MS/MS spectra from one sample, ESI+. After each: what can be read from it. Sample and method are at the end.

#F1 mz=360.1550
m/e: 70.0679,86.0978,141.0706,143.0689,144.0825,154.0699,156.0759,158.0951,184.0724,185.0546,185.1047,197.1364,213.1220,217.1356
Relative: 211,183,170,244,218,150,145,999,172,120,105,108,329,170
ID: The ion is C18H22N3O5+. This scan alone may not settle the call. Retention 6.0 min.

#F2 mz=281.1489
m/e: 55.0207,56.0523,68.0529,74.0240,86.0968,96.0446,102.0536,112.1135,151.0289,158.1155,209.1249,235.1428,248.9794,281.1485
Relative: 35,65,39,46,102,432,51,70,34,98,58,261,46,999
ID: C14H21N2O4+; most likely C14H20N2O4 as [M+H]+. No structure assigned. Retention 6.0 min.
Peaks: 281.1485 = C14H21N2O4+ (precursor); 235.1428 = C13H19N2O2+ (loss of CH2O2); 96.0446 = C5H6NO+; 86.0968 = C5H12N+; 74.0240 = C2H4NO2+
Structure candidates for C14H20N2O4 [M+H]+, most likely first: 4-methyl-2-(2-pyridin-3-yloxypropanoylamino)pentanoic acid, CC(C)CC(NC(=O)C(C)Oc1cccnc1)C(=O)O, p=20%; 2-(2-pyridin-3-yloxypropanoylamino)hexanoic acid, CCCCC(NC(=O)C(C)Oc1cccnc1)C(=O)O, p=5%; not listed, p=75%

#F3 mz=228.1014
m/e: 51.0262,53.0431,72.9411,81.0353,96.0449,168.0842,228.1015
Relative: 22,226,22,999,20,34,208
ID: Tentative composition C14H14NO2+. This ion alone may not settle the call. Much of the strong signal is not assigned to this ion. Retention 6.0 min.

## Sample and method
Source given for the study: vinegar
Instrument: Agilent 5977B,  TripleTOF5600
Run details: material: commercial vinegar
Study: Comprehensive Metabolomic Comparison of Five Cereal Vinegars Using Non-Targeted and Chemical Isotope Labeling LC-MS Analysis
Keywords: GC-MS, LC-MS
